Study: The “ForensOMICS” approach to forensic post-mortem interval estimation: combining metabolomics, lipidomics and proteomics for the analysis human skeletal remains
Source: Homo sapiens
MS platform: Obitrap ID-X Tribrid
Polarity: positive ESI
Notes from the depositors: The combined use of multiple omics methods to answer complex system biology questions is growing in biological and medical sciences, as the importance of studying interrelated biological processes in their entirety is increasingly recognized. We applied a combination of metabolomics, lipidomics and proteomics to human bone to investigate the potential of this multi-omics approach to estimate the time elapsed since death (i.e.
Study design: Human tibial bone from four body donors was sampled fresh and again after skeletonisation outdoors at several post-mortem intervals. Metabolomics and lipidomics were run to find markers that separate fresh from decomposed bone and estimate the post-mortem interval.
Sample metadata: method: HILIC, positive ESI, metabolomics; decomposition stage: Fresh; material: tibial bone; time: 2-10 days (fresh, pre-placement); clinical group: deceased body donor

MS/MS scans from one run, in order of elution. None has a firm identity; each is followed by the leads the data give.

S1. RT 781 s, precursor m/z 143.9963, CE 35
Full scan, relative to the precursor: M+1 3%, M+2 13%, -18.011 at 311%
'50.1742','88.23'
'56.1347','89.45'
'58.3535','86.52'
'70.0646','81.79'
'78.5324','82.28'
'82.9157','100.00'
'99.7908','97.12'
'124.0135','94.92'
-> Reads as inorganic or metal-containing ion. This scan alone may not settle the call.

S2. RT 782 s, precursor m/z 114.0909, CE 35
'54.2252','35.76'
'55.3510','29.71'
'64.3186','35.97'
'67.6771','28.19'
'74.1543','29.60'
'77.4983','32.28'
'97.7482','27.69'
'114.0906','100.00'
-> Composition C6H12NO+; not identified further. This scan alone may not settle the call. Some main peaks are unassigned, so the spectrum may be mixed. The spectrum may be mixed.

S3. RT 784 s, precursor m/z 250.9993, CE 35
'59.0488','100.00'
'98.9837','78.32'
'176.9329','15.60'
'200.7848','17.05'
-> Ion formula probably C6H14Cl2O4P+. This scan alone may not settle the call. The spectrum may be mixed.
Fragment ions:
  59.0488 C3H7O+
Candidates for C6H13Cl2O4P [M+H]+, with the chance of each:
  Bis-(1-chloro-2-propyl) phosphate, CC(CCl)OP(=O)(O)OC(C)CCl 0.33
  not listed 0.67

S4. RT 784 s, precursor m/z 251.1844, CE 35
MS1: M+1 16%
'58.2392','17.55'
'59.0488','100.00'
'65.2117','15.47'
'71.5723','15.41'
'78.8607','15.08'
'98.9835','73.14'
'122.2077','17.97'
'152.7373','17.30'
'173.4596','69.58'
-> Composition C12H27O5+; not identified further. This scan alone may not settle the call. Some main peaks are unassigned, so the spectrum may be mixed.

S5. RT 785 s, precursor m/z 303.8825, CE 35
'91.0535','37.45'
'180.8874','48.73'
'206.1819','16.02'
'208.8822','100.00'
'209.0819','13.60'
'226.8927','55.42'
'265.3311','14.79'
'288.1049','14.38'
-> Reads as inorganic or metal-containing ion.

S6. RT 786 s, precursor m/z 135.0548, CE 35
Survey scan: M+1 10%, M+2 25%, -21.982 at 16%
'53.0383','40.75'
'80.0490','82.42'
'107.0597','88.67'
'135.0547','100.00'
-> C7H7N2O+; most likely C7H6N2O as [M+H]+. No structure assigned.
Fragment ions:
  135.0547 C7H7N2O+ precursor
  107.0597 C6H7N2+ (CO lost)
  80.0490 C5H6N+ (C2HNO lost)
  53.0383 C4H5+ (C3H2N2O lost)

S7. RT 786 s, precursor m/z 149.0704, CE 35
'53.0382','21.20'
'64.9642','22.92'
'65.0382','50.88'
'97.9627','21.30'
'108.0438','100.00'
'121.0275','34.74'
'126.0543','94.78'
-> Ion formula probably C8H9N2O+. The spectrum may be mixed.

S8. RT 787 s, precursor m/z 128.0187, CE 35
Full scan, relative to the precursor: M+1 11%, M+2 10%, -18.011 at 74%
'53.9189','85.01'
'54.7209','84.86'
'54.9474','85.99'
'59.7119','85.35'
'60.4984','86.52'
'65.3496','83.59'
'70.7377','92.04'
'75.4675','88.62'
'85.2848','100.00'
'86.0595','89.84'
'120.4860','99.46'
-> Probably not a sample metabolite as such: magnesium adduct ion, MgC3H6NO3+. This scan alone may not settle the call.
